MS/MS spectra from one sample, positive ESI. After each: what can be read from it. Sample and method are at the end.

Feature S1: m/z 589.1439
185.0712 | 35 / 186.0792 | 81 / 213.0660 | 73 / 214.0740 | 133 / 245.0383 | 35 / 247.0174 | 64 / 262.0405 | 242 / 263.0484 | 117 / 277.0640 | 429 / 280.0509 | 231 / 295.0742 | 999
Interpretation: The ion at 295.0742 would be the monomer if this is a proton-bound dimer. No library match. Ranked ion formulas (unconfirmed): C28H26N2NaO11+ 0.10. It comes off at 98 s.

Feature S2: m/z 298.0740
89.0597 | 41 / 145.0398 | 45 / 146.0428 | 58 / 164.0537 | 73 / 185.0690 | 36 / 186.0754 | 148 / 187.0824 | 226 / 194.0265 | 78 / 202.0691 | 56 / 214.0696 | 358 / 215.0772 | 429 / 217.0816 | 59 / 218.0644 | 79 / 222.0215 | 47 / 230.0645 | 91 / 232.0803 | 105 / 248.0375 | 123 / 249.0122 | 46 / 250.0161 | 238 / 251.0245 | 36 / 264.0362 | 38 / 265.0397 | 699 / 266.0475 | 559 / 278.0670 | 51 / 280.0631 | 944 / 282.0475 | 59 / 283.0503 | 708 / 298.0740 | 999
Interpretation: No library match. Ranked ion formulas (unconfirmed): C13H16NO5S+ 0.51; C7H17NNaO10+ 0.42. Top candidate: [M+H]+ of C13H15NO5S. Assuming C13H16NO5S+: peaks explained: 280.0631 C13H14NO4S+, 266.0475 C12H12NO4S+, 250.0161 C11H8NO4S+, 248.0375 C12H10NO3S+, 222.0215 C10H8NO3S+, 218.0644 C12H12NOS+, 202.0691 C12H12NS+, 194.0265 C9H8NO2S+, 186.0754 C8H12NO4+, 164.0537 C9H10NS+, 89.0597 C4H9O2+. Losses from the precursor: H2O to 280.0631, CH4O to 266.0475. It comes off at 99 s.

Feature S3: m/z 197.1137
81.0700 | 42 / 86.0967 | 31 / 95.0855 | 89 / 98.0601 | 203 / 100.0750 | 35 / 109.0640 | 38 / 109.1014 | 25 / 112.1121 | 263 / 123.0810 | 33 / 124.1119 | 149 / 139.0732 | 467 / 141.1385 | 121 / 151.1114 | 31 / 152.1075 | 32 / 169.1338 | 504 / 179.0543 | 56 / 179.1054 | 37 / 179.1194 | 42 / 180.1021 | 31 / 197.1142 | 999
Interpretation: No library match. No formula scored well. It comes off at 102 s.

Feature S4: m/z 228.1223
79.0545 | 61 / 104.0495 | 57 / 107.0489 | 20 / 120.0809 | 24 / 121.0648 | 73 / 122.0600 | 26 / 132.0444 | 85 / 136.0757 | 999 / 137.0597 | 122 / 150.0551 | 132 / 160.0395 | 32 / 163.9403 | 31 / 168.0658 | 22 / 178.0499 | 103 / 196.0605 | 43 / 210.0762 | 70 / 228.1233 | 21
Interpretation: Best ion formula, uncertain: C11H18NO4+. It comes off at 102 s.
Annotated peaks: 228.1233 C11H18NO4+ precursor; 150.0551 C8H8NO2+ (loss of C3H10O2); 137.0597 C8H9O2+ (loss of C3H9NO2); 136.0757 C8H10NO+ (loss of C3H8O3); 132.0444 C8H6NO+ (loss of C3H12O3); 121.0648 C8H9O+ (loss of C3H9NO3); 104.0495 C7H6N+ (loss of C4H12O4); 79.0545 C6H7+ (loss of C5H11NO4)

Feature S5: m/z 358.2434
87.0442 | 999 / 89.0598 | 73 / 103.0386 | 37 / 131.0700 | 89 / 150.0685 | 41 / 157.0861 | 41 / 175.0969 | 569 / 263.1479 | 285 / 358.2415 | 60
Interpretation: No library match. No formula scored well. Fragments with one fitting formula: 89.0598 C4H9O2+, 87.0442 C4H7O2+. It comes off at 104 s.

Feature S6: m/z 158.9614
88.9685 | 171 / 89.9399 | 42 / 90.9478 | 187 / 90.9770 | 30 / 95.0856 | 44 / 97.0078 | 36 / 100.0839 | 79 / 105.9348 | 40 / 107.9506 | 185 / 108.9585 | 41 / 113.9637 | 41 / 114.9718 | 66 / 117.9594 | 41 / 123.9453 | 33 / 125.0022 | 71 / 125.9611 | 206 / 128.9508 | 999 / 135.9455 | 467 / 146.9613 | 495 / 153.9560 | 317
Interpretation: Likely inorganic or metal-containing ion. It comes off at 104 s.

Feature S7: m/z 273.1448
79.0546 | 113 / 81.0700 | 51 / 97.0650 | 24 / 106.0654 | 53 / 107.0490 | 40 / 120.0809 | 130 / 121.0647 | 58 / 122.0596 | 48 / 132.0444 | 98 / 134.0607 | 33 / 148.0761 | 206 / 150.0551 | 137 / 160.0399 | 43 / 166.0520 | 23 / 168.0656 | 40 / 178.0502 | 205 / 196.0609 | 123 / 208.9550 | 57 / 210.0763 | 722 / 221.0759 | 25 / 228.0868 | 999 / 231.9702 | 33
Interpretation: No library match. No formula scored well. Losses from the precursor: C2H7N to 228.0868. Fragments with one fitting formula: 120.0809 C8H10N+, 106.0654 C7H8N+, 81.0700 C6H9+, 79.0546 C6H7+. It comes off at 106 s.

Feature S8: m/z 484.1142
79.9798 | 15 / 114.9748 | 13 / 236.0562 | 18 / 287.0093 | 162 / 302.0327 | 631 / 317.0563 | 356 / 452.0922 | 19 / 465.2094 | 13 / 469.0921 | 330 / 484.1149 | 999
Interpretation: Likely formula C21H23N3O7S ([M+Na]+, ion C21H23N3NaO7S+). Class: Pyridines and derivatives. Another ion of the same compound would help confirm this. It comes off at 106 s.
Annotated peaks: 484.1149 C21H23N3NaO7S+ precursor; 469.0921 C20H20N3NaO7S+•

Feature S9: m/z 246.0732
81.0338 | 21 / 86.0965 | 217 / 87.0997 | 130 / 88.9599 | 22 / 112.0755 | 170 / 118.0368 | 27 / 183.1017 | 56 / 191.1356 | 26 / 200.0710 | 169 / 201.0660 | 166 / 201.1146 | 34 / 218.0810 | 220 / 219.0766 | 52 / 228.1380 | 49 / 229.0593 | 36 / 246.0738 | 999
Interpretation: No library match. No formula scored well. Fragments with one fitting formula: 86.0965 C5H12N+, 81.0338 C5H5O+. It comes off at 109 s.

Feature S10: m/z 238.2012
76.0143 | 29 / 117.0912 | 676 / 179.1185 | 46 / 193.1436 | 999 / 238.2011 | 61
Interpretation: Best ion formula, uncertain: C11H28NO4+. This scan alone may not settle the call. It comes off at 111 s.
Annotated peaks: 238.2011 C11H28NO4+ precursor; 193.1436 C9H21O4+ (loss of C2H7N); 117.0912 C6H13O2+ (loss of C5H15NO2)

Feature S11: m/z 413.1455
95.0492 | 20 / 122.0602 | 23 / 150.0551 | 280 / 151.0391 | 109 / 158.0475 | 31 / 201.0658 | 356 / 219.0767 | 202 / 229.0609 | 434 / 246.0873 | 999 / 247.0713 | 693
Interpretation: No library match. Ranked ion formulas (unconfirmed): C20H21N4O6+ 0.55. Top candidate: [M+H]+ of C20H20N4O6. Assuming C20H21N4O6+: main product ions: 247.0713 C12H11N2O4+, 246.0873 C12H12N3O3+, 229.0609 C12H9N2O3+, 219.0767 C11H11N2O3+, 201.0658 C11H9N2O2+, 151.0391 C8H7O3+, 150.0551 C8H8NO2+. It comes off at 112 s.

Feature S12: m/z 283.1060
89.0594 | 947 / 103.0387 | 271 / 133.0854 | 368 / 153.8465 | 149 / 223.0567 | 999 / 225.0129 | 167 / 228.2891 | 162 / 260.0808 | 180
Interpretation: Best ion formula, uncertain: C14H16N2NaO3+. It comes off at 114 s.

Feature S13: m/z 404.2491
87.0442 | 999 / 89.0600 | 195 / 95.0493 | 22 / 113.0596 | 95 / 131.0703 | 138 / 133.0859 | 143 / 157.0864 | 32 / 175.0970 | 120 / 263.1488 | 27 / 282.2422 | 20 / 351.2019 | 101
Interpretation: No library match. No formula scored well. Fragments with one fitting formula: 89.0600 C4H9O2+, 87.0442 C4H7O2+. It comes off at 114 s.

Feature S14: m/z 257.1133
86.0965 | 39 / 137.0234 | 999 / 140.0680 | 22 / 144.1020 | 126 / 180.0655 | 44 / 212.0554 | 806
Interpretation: Best ion formula, uncertain: C11H17N2O5+. It comes off at 116 s.
Annotated peaks: 212.0554 C9H10NO5+ (loss of C2H7N); 180.0655 C9H10NO3+ (loss of C2H7NO2); 144.1020 C7H14NO2+ (loss of C4H3NO3); 137.0234 C7H5O3+ (loss of C4H12N2O2)

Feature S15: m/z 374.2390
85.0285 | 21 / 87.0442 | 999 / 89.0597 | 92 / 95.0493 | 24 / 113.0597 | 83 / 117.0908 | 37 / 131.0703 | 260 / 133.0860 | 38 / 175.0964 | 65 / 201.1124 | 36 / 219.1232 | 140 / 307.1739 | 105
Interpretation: Best ion formula, uncertain: C15H36NO9+. It comes off at 116 s.
Annotated peaks: 307.1739 C14H27O7+ (loss of CH9NO2); 175.0964 C8H15O4+ (loss of C7H21NO5); 131.0703 C6H11O3+; 113.0597 C6H9O2+; 89.0597 C4H9O2+; 87.0442 C4H7O2+
Ranked candidates for C15H32O9 [M+NH4]+: COC(O)COCCOCCOCCOCCOCCOCCO (0.41); other (0.59)

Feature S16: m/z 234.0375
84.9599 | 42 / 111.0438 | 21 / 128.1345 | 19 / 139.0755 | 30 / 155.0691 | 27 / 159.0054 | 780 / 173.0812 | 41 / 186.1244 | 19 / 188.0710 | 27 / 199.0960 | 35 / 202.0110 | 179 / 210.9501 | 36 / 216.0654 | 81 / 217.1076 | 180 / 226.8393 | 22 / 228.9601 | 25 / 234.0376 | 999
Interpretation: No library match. Ranked ion formulas (unconfirmed): C4H13NO8P+ 0.10; C9H9NNaO5+ 0.09. Losses from the precursor: CH4O to 202.0110, C2H5NO2 to 159.0054. It comes off at 117 s.

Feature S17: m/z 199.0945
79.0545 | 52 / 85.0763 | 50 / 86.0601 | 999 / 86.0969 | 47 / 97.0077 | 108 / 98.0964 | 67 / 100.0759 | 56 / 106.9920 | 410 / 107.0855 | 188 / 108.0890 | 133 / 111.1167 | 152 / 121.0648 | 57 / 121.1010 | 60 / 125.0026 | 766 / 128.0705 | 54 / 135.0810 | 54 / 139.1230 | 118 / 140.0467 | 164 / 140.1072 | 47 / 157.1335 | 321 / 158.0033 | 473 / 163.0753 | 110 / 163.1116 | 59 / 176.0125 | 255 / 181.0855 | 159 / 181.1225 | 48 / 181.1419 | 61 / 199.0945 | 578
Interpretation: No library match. No formula scored well. Fragments with one fitting formula: 121.1010 C9H13+, 111.1167 C8H15+, 107.0855 C8H11+. It comes off at 117 s.

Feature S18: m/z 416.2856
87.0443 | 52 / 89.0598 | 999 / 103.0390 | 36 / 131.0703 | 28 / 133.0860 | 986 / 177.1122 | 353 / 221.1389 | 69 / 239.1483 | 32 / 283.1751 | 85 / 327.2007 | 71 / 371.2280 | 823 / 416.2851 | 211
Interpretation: Likely formula C18H38O9 ([M+NH4]+, ion C18H42NO9+). Class: Organooxygen compounds. It comes off at 120 s.
Annotated peaks: 416.2851 C18H42NO9+ precursor; 371.2280 C16H35O9+ (loss of C2H7N); 327.2007 C14H31O8+ (loss of C4H11NO); 283.1751 C12H27O7+ (loss of C6H15NO2); 221.1389 C10H21O5+ (loss of C8H21NO4); 177.1122 C8H17O4+; 133.0860 C6H13O3+; 89.0598 C4H9O2+; 87.0443 C4H7O2+
Ranked candidates for C18H38O9 [M+NH4]+: 3,6,9,12,15,18,21,24-octaoxahexacosan-1-ol, CCOCCOCCOCCOCCOCCOCCOCCOCCO (0.41); other (0.59)

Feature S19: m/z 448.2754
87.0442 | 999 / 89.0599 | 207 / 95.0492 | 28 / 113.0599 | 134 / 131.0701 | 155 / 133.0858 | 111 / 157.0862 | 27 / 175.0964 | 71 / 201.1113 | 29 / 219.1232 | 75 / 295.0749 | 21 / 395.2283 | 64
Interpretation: Best ion formula, uncertain: C18H42NO11+. It comes off at 121 s.
Annotated peaks: 395.2283 C18H35O9+ (loss of 2 H2O + NH3); 219.1232 C10H19O5+; 175.0964 C8H15O4+; 133.0858 C6H13O3+; 131.0701 C6H11O3+; 113.0599 C6H9O2+; 89.0599 C4H9O2+; 87.0442 C4H7O2+

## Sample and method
Organism or sample type: Amycolatopsis
Acquired on: Q-Exactive
Study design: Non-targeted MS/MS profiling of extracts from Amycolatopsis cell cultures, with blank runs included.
Preparation in this study: Cell culture extracts analysed by LC-MS/MS on a Q-Exactive instrument.
Material: cell culture extract
Method: Q-Exactive LC-MS/MS
Study: Amycolatopsis Extracts
Tags: Amycolatopsis, LC-MS/MS, extracts
MassIVE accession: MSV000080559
